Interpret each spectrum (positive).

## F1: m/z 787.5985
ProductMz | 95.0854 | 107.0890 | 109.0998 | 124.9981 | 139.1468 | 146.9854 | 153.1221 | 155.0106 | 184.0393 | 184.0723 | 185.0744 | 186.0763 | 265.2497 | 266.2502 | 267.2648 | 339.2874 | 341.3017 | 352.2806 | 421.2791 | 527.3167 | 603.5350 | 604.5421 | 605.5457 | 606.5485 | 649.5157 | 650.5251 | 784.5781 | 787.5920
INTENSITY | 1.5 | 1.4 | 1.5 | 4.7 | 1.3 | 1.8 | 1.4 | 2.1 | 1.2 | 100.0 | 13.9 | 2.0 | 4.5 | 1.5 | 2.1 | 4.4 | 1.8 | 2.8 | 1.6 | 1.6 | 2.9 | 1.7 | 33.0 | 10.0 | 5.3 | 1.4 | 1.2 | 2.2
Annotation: Ion formula C44H85NO8P+; adduct and structure open. Likely class: Glycerophospholipids. The selected precursor is its M+1 isotope peak. (p = 0.92). Elutes at 711 s.

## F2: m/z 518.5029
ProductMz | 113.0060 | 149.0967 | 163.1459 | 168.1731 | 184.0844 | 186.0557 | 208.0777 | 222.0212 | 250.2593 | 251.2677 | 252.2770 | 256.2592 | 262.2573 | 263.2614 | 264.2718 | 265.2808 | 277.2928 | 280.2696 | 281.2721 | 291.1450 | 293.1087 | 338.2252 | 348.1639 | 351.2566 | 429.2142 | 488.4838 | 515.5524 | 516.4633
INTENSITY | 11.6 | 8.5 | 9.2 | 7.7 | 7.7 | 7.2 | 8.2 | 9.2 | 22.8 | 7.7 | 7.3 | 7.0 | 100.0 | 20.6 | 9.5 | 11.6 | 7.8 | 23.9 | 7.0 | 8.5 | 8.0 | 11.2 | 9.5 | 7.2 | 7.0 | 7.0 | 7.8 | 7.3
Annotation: By mass alone: 168.1731 C11H22N+, 149.0967 C10H13O+. Elutes at 742 s.

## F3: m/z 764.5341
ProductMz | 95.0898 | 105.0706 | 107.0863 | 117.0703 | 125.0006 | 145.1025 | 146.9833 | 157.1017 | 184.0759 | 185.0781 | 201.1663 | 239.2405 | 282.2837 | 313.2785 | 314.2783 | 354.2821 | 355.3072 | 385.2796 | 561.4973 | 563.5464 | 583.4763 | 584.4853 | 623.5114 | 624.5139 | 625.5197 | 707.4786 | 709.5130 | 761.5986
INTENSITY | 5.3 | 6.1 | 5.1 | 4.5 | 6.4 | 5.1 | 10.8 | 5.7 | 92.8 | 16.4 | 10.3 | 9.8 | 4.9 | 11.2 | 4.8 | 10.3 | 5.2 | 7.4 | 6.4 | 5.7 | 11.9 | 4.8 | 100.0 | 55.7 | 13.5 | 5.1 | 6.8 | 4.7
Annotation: Mass differences fit C2H8NO4P to 623.5114. By mass alone: 157.1017 C12H13+, 107.0863 C8H11+, 105.0706 C8H9+. Elutes at 704 s.

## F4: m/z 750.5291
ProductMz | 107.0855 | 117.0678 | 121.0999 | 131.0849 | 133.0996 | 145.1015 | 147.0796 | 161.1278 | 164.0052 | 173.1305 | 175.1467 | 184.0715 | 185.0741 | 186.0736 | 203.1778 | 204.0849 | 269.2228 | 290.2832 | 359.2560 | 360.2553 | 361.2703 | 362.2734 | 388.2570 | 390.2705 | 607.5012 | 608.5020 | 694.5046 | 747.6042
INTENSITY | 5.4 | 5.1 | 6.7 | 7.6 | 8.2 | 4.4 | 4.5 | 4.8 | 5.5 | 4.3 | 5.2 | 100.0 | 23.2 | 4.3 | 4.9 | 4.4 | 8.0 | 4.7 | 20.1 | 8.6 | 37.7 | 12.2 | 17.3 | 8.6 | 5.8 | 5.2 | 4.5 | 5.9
annotation | C8H11+ | - | C9H13+ | C10H11+ | C10H13+ | C11H13+ | C10H11O+ | - | - | - | C13H19+ | C5H15NO4P+ | - | - | C15H23+ | C8H14NO5+ | - | C20H36N+ | C23H35O3+ | - | C23H37O3+ | - | C20H39NO4P+ | - | C34H72O6P+ | C33H71NO6P+ | C36H73NO9P+ | -
Annotation: A weak lead: PC 31:1;O2, C39H77NO10P, [M]+. (p = 0.59). Elutes at 707 s.

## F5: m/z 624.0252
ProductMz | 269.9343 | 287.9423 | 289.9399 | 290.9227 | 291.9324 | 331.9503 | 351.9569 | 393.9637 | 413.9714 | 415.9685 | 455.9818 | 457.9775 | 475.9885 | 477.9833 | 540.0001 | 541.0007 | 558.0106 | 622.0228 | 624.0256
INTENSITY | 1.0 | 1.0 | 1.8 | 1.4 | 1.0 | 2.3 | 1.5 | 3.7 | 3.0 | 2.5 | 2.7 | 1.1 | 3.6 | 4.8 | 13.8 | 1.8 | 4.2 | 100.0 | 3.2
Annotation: Reads as inorganic or metal-containing ion. This scan alone may not settle the call. (p = 0.78). Elutes at 713 s.

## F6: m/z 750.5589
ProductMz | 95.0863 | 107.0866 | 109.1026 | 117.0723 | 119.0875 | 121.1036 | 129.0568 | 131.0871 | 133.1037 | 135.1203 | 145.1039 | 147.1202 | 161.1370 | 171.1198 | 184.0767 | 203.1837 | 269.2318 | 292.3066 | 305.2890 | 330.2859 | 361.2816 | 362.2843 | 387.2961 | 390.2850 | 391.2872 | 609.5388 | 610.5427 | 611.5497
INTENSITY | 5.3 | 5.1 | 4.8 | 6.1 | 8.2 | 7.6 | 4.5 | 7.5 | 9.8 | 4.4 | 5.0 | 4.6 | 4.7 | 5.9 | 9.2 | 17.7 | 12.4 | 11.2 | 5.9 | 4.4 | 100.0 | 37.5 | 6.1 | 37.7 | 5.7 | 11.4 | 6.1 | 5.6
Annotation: Mass differences fit C2H8NO4P to 609.5388. By mass alone: 95.0863 C7H11+. Elutes at 738 s.

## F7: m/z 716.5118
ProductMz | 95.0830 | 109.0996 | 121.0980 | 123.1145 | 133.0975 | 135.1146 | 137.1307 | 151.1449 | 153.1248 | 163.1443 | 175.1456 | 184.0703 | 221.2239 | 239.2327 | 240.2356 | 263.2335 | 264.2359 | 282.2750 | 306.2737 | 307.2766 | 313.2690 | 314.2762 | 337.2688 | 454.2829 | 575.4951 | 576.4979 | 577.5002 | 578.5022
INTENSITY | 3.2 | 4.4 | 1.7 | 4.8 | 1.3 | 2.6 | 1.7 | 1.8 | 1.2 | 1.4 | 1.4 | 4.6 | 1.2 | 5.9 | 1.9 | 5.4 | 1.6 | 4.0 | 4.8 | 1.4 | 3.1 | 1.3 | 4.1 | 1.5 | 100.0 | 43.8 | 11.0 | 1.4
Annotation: A weak lead: PE 34:3, C39H72NO8P, [M+H]+. The selected precursor is its M+2 isotope peak. (p = 0.57). Elutes at 715 s.

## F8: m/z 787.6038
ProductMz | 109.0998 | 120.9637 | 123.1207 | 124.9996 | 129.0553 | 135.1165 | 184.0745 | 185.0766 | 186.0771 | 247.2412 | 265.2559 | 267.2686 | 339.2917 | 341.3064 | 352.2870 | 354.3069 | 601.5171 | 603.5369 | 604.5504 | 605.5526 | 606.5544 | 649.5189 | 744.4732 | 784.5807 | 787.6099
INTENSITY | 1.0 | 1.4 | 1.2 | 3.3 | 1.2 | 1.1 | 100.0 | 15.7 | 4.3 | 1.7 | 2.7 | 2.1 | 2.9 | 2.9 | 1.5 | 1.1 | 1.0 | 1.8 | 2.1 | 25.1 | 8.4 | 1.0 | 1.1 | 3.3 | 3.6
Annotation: Ion formula C44H85NO8P+; adduct and structure open. Likely class: Glycerophospholipids. The selected precursor is its M+1 isotope peak. (p = 0.96). Elutes at 706 s.

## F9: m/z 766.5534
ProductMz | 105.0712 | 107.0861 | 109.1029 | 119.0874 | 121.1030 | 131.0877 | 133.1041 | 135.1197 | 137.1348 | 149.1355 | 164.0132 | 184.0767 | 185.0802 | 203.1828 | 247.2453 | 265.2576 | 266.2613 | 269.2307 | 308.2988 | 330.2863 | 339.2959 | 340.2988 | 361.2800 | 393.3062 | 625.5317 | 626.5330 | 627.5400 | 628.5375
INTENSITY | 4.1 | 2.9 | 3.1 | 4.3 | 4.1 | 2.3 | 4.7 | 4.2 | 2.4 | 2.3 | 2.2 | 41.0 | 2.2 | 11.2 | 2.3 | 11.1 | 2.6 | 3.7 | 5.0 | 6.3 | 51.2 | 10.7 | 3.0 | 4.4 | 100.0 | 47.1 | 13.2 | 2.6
annotation | - | - | - | - | - | - | - | - | - | - | - | C12H10NO+ | - | - | - | - | - | - | - | - | - | - | - | - | C38H74O4P+ | - | - | -
Annotation: Tentative composition C40H81NO10P+. This scan alone may not settle the call. (p = 0.74). Elutes at 723 s.

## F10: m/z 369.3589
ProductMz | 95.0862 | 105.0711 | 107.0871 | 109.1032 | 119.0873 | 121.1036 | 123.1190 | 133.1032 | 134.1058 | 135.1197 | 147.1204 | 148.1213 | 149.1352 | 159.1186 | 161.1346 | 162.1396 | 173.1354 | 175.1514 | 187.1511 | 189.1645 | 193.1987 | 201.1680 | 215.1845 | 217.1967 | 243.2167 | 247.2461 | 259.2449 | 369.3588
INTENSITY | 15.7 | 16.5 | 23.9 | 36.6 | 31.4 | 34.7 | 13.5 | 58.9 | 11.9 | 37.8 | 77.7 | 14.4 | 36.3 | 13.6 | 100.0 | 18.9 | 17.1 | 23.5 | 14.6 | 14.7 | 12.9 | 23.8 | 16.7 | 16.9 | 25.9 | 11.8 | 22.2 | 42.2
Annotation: By mass alone: 95.0862 C7H11+. Elutes at 723 s.

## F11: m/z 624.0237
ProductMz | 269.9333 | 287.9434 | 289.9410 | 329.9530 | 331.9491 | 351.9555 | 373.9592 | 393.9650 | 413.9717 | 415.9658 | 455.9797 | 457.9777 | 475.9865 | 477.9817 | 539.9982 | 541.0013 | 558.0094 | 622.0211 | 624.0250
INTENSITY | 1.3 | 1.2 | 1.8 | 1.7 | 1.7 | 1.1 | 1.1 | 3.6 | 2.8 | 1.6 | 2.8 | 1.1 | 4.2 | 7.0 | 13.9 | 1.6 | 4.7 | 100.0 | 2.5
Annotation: Reads as inorganic or metal-containing ion. (p = 0.80). Elutes at 715 s.

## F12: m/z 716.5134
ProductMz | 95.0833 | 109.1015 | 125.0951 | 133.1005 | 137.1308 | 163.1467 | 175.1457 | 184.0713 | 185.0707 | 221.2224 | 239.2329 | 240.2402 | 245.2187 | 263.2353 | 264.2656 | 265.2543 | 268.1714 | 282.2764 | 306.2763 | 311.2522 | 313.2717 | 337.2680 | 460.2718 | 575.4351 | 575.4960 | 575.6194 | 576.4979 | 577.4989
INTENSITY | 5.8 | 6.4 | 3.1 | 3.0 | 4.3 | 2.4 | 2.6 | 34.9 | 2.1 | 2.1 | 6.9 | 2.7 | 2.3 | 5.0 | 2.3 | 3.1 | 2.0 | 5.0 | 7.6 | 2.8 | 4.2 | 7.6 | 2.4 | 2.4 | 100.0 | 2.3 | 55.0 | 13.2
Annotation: Mass differences fit C2H8NO4P to 575.4960. By mass alone: 109.1015 C8H13+. Elutes at 712 s.

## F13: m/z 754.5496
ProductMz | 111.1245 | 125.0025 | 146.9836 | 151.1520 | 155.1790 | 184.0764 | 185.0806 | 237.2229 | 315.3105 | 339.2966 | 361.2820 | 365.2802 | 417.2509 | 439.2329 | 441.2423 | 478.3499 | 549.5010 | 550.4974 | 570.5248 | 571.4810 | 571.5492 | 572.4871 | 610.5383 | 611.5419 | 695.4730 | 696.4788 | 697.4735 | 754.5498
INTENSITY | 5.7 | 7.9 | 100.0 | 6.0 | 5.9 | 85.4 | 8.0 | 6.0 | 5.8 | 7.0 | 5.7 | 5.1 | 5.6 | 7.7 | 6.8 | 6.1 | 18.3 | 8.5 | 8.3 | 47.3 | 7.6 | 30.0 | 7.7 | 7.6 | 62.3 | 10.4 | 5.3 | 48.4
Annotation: Mass differences fit C3H9N to 695.4730. By mass alone: 155.1790 C11H23+. Elutes at 722 s.

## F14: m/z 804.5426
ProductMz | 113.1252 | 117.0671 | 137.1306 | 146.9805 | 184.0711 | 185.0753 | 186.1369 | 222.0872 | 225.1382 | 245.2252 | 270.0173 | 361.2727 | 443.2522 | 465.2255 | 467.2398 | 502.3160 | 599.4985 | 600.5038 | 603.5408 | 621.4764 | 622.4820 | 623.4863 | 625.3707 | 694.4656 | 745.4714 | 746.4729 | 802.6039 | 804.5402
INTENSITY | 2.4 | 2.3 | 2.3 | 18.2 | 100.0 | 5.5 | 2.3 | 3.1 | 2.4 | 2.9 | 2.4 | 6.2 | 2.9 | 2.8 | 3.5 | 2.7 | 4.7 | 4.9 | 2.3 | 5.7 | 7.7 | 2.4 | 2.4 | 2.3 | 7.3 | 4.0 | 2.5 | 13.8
annotation | - | - | - | C2H5NaO4P+ | - | - | - | - | - | - | - | - | - | - | - | - | - | C33H72NNaO4P+ | - | - | - | - | - | - | C41H71NaO8P+ | - | - | C44H80NNaO8P+ (precursor)
Annotation: Ion formula C44H80NNaO8P+; adduct and structure open. Likely class: Glycerophospholipids. This scan alone may not settle the call. (p = 0.95). Elutes at 708 s.

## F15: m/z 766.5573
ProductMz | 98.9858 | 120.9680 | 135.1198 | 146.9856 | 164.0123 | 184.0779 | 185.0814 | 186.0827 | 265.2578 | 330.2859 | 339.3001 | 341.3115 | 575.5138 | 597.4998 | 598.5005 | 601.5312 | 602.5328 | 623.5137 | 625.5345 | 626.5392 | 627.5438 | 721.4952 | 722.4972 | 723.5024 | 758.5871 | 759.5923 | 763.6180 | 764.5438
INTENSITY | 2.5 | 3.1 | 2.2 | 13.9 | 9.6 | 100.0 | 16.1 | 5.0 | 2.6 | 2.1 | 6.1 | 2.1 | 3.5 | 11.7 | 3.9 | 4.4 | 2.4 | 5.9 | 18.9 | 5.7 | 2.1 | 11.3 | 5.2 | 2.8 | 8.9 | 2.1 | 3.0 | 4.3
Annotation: Tentative composition C40H81NO10P+. Some main peaks are unassigned, so the spectrum may be mixed. Elutes at 728 s.

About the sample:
Species: Homo sapiens
MS platform: maXis
Method: organic extract, maXis
Material: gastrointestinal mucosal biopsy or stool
Dataset: Human dataset
